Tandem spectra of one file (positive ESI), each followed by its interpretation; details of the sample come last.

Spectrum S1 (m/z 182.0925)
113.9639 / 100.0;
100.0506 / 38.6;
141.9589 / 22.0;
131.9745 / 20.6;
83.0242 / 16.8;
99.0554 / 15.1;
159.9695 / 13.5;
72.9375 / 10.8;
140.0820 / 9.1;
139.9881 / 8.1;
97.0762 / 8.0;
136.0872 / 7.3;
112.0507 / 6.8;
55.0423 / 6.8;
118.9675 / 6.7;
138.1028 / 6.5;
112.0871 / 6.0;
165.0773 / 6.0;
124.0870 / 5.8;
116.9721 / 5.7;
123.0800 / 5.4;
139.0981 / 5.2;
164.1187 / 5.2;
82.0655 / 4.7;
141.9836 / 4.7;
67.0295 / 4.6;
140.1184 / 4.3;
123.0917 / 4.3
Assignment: Tentative composition C8H12N3O2+. Much of the strong signal is not assigned to this ion. RT = 485 s

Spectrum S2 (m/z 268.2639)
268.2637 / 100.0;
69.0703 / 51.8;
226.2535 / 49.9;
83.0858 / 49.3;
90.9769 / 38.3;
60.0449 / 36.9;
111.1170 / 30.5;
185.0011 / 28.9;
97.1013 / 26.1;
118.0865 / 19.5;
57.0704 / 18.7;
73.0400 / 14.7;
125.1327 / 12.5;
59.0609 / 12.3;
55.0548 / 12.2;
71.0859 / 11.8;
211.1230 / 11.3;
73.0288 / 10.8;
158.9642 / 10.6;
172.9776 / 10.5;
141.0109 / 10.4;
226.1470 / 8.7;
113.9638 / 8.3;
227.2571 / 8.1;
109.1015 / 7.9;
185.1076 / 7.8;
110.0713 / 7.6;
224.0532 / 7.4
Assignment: Tentative composition C17H34NO+. RT = 493 s.
Peak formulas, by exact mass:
- 268.2637: C17H34NO+ precursor
- 226.2535: C15H32N+
- 125.1327: C9H17+
- 111.1170: C8H15+
- 109.1015: C8H13+
- 97.1013: C7H13+
- 83.0858: C6H11+
- 71.0859: C5H11+
- 69.0703: C5H9+
- 60.0449: C2H6NO+
- 57.0704: C4H9+
- 55.0548: C4H7+

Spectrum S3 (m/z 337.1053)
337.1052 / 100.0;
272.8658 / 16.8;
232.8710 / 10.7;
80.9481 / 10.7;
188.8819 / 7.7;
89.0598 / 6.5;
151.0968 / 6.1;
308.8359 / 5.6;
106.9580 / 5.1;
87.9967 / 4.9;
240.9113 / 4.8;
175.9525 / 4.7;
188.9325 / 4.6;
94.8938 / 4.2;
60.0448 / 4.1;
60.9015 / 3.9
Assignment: Composition C18H18NaO5+; not identified further. Another ion of the same compound would help confirm this. RT = 494 s

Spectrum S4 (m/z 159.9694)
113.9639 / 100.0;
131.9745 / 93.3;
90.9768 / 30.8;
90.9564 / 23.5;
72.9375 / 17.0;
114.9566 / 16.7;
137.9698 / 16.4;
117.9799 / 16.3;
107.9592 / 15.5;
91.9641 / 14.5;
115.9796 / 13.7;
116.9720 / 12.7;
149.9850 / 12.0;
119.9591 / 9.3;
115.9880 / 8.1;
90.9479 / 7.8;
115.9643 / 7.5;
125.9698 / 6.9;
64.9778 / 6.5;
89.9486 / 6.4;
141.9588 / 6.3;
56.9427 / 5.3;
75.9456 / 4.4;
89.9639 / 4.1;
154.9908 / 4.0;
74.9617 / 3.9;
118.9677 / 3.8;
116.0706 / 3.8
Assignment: Likely inorganic or metal-containing ion. RT = 494 s

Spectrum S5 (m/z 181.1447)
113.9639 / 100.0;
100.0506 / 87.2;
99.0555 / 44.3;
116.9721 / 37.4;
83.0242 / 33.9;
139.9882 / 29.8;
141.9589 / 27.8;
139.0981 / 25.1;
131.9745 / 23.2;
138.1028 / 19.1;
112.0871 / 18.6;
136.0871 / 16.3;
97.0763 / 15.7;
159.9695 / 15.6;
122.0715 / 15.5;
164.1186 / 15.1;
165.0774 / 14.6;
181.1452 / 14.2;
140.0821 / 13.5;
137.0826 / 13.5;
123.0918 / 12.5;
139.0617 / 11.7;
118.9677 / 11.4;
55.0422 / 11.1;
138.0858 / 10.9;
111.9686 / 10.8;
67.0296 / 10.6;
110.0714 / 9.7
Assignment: Tentative composition C9H17N4+. This spectrum alone may not be enough to confirm it. Much of the strong signal is not assigned to this ion. RT = 482 s

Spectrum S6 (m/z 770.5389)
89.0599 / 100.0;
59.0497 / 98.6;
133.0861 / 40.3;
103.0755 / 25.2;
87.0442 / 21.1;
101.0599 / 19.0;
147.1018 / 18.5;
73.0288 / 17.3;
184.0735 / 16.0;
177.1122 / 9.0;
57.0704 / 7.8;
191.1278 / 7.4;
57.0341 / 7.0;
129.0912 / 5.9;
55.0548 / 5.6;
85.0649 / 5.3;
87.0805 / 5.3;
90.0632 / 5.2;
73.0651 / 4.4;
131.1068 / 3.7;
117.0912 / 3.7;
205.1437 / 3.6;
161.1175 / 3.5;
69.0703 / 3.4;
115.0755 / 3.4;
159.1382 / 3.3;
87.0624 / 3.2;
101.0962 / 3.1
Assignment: Small ions: 147.1018 C7H15O3+, 133.0861 C6H13O3+, 129.0912 C7H13O2+, 103.0755 C5H11O2+, 101.0599 C5H9O2+, 89.0599 C4H9O2+, 87.0805 C5H11O+, 87.0442 C4H7O2+, 85.0649 C5H9O+, 73.0288 C3H5O2+, 59.0497 C3H7O+, 57.0704 C4H9+, 57.0341 C3H5O+, 55.0548 C4H7+. RT = 488 s

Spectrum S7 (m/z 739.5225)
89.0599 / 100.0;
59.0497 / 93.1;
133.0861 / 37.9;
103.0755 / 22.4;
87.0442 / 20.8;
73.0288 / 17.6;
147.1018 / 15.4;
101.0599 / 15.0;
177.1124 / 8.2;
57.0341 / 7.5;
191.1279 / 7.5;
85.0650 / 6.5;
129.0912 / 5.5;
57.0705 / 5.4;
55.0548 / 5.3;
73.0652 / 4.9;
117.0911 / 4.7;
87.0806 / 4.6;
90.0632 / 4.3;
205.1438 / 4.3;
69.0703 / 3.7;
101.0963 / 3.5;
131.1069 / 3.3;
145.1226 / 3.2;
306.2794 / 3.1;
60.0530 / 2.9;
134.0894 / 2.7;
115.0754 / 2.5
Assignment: Small ions: 147.1018 C7H15O3+, 133.0861 C6H13O3+, 129.0912 C7H13O2+, 103.0755 C5H11O2+, 101.0599 C5H9O2+, 89.0599 C4H9O2+, 87.0442 C4H7O2+, 85.0650 C5H9O+, 73.0288 C3H5O2+, 59.0497 C3H7O+, 57.0705 C4H9+, 57.0341 C3H5O+, 55.0548 C4H7+. RT = 489 s

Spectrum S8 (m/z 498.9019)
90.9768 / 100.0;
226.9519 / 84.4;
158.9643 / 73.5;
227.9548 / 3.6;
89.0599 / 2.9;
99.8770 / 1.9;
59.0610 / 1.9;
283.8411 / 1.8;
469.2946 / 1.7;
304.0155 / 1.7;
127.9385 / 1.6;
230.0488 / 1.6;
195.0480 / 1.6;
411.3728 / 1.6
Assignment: Probably not a sample metabolite as such: salt cluster ion, C7H3O10F6Na6+. RT = 492 s

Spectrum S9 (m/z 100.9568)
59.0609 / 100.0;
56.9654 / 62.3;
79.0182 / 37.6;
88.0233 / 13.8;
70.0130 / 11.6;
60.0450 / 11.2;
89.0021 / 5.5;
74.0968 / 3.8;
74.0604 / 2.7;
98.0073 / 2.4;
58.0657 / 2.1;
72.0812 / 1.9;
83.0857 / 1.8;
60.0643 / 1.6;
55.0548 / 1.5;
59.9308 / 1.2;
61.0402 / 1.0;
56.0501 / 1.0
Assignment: Not annotated. RT = 499 s

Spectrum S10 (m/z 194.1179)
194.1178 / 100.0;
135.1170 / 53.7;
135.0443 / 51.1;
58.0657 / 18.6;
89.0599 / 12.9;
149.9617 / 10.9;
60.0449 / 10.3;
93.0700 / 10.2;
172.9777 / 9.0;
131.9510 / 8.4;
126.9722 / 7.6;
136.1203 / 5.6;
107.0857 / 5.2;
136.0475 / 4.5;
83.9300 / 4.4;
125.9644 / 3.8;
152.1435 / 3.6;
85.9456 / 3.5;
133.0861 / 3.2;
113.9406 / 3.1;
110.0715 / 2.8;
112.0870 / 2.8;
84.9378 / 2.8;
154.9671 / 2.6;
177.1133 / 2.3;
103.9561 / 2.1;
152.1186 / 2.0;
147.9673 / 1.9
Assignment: Tentative composition C11H16NO2+. RT = 492 s.
Candidates, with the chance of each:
- (3-carboxyphenyl)methyl-trimethylazanium, C[N+](C)(C)Cc1cccc(C(=O)O)c1 as [M]+: 0.30
- (4-carboxyphenyl)methyl-trimethylazanium, C[N+](C)(C)Cc1ccc(C(=O)O)cc1 as [M]+: 0.17
- 1,3-Benzodioxolylbutanamine, CCC(N)Cc1ccc2c(c1)OCO2 as [M+H]+: 0.07
- not listed: 0.46
Peak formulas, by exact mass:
- 194.1178: C11H16NO2+ precursor
- 135.1170: C10H15+
- 135.0443: C8H7O2+
- 107.0857: C8H11+
- 93.0700: C7H9+
- 60.0449: C2H6NO+
- 58.0657: C3H8N+

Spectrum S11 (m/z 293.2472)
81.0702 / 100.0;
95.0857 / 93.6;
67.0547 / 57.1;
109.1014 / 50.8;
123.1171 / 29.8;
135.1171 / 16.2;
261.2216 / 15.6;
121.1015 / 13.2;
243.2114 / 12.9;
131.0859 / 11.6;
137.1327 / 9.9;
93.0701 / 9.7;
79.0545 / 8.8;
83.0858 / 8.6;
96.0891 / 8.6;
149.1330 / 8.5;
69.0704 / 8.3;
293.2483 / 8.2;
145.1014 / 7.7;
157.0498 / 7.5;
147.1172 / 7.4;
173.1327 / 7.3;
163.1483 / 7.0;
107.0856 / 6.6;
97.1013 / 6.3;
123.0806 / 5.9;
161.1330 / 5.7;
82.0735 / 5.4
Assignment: A weak lead: FA 18:3 methyl ester, C19H32O2, [M+H]+. RT = 480 s.
Peak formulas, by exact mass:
- 293.2483: C19H33O2+ precursor
- 261.2216: C18H29O+
- 243.2114: C18H27+
- 163.1483: C12H19+
- 161.1330: C12H17+
- 149.1330: C11H17+
- 147.1172: C11H15+
- 145.1014: C11H13+
- 137.1327: C10H17+
- 135.1171: C10H15+
- 131.0859: C10H11+
- 123.1171: C9H15+
- 123.0806: C8H11O+
- 109.1014: C8H13+
- 107.0856: C8H11+
- 97.1013: C7H13+
- 95.0857: C7H11+
- 93.0701: C7H9+
- 83.0858: C6H11+
- 81.0702: C6H9+
- 79.0545: C6H7+
- 69.0704: C5H9+
- 67.0547: C5H7+

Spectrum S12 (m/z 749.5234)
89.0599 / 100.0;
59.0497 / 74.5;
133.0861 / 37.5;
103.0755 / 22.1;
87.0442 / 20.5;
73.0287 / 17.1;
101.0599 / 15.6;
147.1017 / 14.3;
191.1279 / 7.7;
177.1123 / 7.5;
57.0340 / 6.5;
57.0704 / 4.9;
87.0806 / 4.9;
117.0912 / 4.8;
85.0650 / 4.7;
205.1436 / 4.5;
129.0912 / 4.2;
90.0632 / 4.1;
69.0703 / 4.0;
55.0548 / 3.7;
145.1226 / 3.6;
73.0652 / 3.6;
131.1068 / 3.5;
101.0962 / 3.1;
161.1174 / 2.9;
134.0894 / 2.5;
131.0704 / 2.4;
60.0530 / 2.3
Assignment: Small ions: 147.1017 C7H15O3+, 133.0861 C6H13O3+, 103.0755 C5H11O2+, 101.0599 C5H9O2+, 89.0599 C4H9O2+, 87.0442 C4H7O2+, 73.0287 C3H5O2+, 59.0497 C3H7O+, 57.0340 C3H5O+. Ranked ion formulas (unconfirmed): C43H73O10+ 0.10. RT = 490 s

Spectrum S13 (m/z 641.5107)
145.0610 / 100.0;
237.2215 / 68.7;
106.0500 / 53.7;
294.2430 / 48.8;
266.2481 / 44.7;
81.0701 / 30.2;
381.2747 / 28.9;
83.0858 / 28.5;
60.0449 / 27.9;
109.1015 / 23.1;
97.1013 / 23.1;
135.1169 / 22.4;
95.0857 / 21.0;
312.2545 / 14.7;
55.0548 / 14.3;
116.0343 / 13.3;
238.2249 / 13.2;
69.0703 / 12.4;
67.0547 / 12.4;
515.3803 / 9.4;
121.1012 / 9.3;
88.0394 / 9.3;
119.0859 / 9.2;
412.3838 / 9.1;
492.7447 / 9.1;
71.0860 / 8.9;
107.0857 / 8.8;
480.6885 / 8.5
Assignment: Likely formula C36H68N2O7 ([M+H]+, ion C36H69N2O7+). Class: Carboxylic acids and derivatives. RT = 476 s.
Candidates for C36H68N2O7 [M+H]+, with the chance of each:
- CC(C)CCCCCCCCCCCC(=O)OC(CCCCCCCCCCC(C)C)CC(=O)NCC(=O)NC(CO)C(=O)O: 0.10
- Topostin D (D640), CCCCCCCCCCCCCC(CC(=O)NCC(=O)NC(CO)C(=O)O)OC(=O)CCCCCCCCCCCC(C)C: 0.08
- not listed: 0.82
Peak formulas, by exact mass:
- 381.2747: C21H37N2O4+
- 312.2545: C18H34NO3+
- 294.2430: C18H32NO2+
- 266.2481: C17H32NO+
- 237.2215: C16H29O+
- 145.0610: C5H9N2O3+
- 135.1169: C10H15+
- 119.0859: C9H11+
- 116.0343: C4H6NO3+
- 109.1015: C8H13+
- 107.0857: C8H11+
- 106.0500: C3H8NO3+
- 97.1013: C7H13+
- 95.0857: C7H11+
- 88.0394: C3H6NO2+
- 83.0858: C6H11+
- 81.0701: C6H9+
- 71.0860: C5H11+
- 69.0703: C5H9+
- 67.0547: C5H7+
- 60.0449: C2H6NO+
- 55.0548: C4H7+

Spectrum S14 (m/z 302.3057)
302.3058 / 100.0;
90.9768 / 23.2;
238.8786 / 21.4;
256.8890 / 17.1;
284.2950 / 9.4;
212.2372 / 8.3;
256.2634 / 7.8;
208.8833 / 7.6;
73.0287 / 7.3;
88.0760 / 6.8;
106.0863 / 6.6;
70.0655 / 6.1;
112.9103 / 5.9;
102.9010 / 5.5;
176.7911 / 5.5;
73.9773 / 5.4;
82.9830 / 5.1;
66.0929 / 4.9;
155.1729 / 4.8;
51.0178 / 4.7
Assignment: Likely formula C18H39NO2 ([M+H]+, ion C18H40NO2+). RT = 496 s

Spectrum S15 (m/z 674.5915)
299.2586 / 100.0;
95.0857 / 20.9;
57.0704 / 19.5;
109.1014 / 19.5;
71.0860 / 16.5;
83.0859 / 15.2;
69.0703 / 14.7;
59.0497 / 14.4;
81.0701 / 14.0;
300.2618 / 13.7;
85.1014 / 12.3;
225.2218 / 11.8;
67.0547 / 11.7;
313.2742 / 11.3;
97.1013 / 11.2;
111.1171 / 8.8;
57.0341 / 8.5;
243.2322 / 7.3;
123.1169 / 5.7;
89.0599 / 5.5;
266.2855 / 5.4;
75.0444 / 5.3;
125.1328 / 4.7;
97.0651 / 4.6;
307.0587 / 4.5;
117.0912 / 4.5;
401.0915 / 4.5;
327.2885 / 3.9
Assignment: Tentative composition C39H80NO7+. RT = 482 s.
Peak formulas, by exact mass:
- 313.2742: C19H37O3+
- 299.2586: C18H35O3+
- 266.2855: C18H36N+
- 243.2322: C15H31O2+
- 225.2218: C15H29O+
- 125.1328: C9H17+
- 123.1169: C9H15+
- 117.0912: C6H13O2+
- 111.1171: C8H15+
- 109.1014: C8H13+
- 97.1013: C7H13+
- 97.0651: C6H9O+
- 95.0857: C7H11+
- 85.1014: C6H13+
- 83.0859: C6H11+
- 81.0701: C6H9+
- 75.0444: C3H7O2+
- 71.0860: C5H11+
- 69.0703: C5H9+
- 67.0547: C5H7+
- 59.0497: C3H7O+
- 57.0704: C4H9+
- 57.0341: C3H5O+

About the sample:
Sample origin: Mus musculus
MS platform: Q Exactive
Method: C18 positive mode DDA Q Exactive
Material: feces
Title: Maternal Infant Mouse Antibiotics
Repository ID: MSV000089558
